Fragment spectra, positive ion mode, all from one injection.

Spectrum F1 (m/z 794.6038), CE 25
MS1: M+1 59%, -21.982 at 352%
peak 735.530 / 999
peak 706.941 / 43
peak 653.552 / 49
peak 611.541 / 169 = C39H72NaO3+
peak 589.560 / 112
peak 574.996 / 39
peak 307.299 / 182 = C19H40NaO+
peak 184.073 / 578
peak 164.009 / 76 = C2H8NNaO4P+
peak 146.982 / 983 = C2H5NaO4P+
peak 135.118 / 55 = C10H15+
peak 121.102 / 70 = C9H13+
peak 97.102 / 47 = C7H13+
peak 97.065 / 37
peak 95.086 / 93 = C7H11+
peak 86.097 / 409 = C5H12N+
peak 83.086 / 54 = C6H11+
peak 81.071 / 63 = C6H9+
Interpretation: Composition C44H86NNaO7P+; not identified further. Likely class: Glycerophospholipids. Eluted at 687 s.

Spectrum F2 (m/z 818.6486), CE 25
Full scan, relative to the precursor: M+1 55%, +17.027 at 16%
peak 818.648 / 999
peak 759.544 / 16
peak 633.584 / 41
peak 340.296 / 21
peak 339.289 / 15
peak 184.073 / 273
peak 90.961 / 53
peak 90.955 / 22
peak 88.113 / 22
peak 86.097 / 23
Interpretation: Low-mass fragments fit 88.113 C5H14N+, 86.097 C5H12N+. Eluted at 689 s.

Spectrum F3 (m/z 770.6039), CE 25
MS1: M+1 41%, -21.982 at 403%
peak 770.605 / 502 = precursor
peak 711.530 / 999
peak 587.539 / 133 = C37H72NaO3+
peak 565.556 / 378
peak 184.074 / 139
peak 146.982 / 545 = C2H5NaO4P+
peak 113.133 / 36
peak 99.117 / 27
peak 86.097 / 394 = C5H12N+
peak 85.102 / 240 = C6H13+
peak 79.059 / 58
Interpretation: Composition C42H86NNaO7P+; not identified further. Likely class: Glycerophospholipids. Another ion of the same compound would help confirm this. Eluted at 691 s.

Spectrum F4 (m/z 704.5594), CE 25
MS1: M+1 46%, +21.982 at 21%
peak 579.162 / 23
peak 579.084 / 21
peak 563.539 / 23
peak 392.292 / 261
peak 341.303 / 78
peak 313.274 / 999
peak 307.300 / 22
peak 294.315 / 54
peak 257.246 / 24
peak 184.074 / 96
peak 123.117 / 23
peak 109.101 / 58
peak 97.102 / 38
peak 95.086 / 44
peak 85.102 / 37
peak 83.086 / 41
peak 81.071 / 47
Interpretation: Composition C39H79NO7P+; not identified further. Eluted at 691 s.

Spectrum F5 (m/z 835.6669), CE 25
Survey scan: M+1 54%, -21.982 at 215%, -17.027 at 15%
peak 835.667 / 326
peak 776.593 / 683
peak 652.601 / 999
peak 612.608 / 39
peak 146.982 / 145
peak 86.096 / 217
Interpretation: Composition C47H93N2NaO6P+; not identified further. Eluted at 693 s.

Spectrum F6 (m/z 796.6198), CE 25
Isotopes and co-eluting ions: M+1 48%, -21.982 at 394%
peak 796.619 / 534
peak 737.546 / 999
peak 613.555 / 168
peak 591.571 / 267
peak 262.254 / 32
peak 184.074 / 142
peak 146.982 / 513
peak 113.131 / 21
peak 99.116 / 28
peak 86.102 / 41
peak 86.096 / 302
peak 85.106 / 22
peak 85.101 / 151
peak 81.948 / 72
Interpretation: Ion formula probably C44H88NNaO7P+. Eluted at 694 s.

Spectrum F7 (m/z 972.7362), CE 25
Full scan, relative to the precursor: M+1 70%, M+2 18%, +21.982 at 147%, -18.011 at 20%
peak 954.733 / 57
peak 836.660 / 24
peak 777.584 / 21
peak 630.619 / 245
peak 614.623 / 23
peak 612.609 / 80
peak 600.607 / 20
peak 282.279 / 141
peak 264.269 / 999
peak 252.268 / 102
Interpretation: Composition C54H102NO13+; not identified further. Eluted at 694 s.

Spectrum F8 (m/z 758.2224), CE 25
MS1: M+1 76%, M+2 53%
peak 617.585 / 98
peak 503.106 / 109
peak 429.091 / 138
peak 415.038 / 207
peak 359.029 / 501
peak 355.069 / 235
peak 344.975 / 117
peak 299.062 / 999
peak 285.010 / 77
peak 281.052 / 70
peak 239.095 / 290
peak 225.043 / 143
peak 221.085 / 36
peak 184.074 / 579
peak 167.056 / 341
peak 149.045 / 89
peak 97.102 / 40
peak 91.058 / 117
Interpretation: Likely siloxane background ion. Eluted at 695 s.

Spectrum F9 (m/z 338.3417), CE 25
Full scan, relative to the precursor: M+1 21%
peak 338.343 / 999 = precursor
peak 321.315 / 360
peak 303.305 / 396
peak 282.278 / 119
peak 135.117 / 270 = C10H15+
peak 128.107 / 170 = C7H14NO+
peak 123.117 / 218 = C9H15+
peak 121.102 / 115 = C9H13+
peak 114.092 / 211 = C6H12NO+
peak 111.117 / 262 = C8H15+
peak 109.101 / 199 = C8H13+
peak 107.086 / 120 = C8H11+
peak 97.102 / 507 = C7H13+
peak 95.086 / 280 = C7H11+
peak 88.113 / 245 = C5H14N+
peak 85.102 / 156 = C6H13+
peak 83.086 / 436 = C6H11+
peak 81.071 / 200 = C6H9+
Interpretation: Probably FA 22:1 amide, C22H43NO, as [M+H]+. Eluted at 695 s.

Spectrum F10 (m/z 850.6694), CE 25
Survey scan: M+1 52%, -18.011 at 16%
peak 184.073 / 999 = C5H15NO4P+
peak 146.982 / 20
peak 86.097 / 48 = C5H12N+
Interpretation: Probably PC O-42:5, C50H92NO7P, as [M+H]+. Eluted at 696 s.

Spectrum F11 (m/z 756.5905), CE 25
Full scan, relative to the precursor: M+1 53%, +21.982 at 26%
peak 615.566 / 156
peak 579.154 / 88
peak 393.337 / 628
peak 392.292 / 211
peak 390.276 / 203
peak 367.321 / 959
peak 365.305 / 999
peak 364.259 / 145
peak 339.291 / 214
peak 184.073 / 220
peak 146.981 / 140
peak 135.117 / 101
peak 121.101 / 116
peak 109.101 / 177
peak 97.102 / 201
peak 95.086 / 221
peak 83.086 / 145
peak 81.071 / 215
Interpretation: Composition C43H83NO7P+; not identified further. Eluted at 696 s.

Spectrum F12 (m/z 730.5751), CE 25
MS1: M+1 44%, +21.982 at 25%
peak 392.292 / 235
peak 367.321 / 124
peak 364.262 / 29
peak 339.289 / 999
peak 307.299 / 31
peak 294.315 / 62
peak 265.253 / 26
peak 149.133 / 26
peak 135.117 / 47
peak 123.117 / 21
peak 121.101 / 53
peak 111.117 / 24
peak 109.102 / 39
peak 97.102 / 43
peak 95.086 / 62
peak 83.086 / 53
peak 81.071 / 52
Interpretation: Composition C41H81NO7P+; not identified further. Eluted at 698 s.

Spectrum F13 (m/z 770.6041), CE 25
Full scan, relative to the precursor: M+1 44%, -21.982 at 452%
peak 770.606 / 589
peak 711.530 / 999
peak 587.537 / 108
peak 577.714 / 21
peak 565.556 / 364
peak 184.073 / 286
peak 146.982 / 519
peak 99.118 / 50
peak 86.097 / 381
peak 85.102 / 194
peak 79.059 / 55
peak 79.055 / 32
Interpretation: Composition C42H86NNaO7P+; not identified further. Another ion of the same compound would help confirm this. Eluted at 699 s.

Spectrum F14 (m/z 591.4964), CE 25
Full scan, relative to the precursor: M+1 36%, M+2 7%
peak 591.496 / 999 = precursor
peak 401.054 / 5
peak 335.256 / 20
peak 313.273 / 36
peak 265.252 / 6 = C16H34NaO+
peak 147.876 / 9
peak 147.866 / 6
peak 141.164 / 7 = C10H21+
peak 121.101 / 5
peak 113.133 / 14 = C8H17+
peak 109.102 / 8 = C8H13+
peak 99.118 / 25 = C7H15+
peak 97.102 / 14 = C7H13+
peak 95.086 / 10 = C7H11+
peak 85.102 / 149 = C6H13+
peak 83.086 / 15 = C6H11+
peak 81.071 / 6 = C6H9+
Interpretation: Ion formula probably C35H68NaO5+. Eluted at 700 s.

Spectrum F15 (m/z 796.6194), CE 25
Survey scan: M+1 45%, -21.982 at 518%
peak 796.619 / 547 = precursor
peak 737.546 / 999
peak 613.552 / 189
peak 591.572 / 276 = C37H76NaO3+
peak 265.254 / 21
peak 185.077 / 22
peak 184.074 / 314
peak 146.982 / 502 = C2H5NaO4P+
peak 99.118 / 38
peak 86.097 / 359 = C5H12N+
peak 85.102 / 170 = C6H13+
peak 81.950 / 48
Interpretation: Ion formula probably C44H88NNaO7P+. Likely class: Glycerophospholipids. Eluted at 702 s.

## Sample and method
Organism: Homo sapiens
Instrument: Thermo Q Exactive Orbitrap
Medium: DMEM with 10% fetal bovine serum
Strain: RCC4
Genotype: STBD1 knockdown (shSTBD1)
Extract: methanol-chloroform lipid extraction
Material: renal cancer cells
Method: positive ion mode
Project: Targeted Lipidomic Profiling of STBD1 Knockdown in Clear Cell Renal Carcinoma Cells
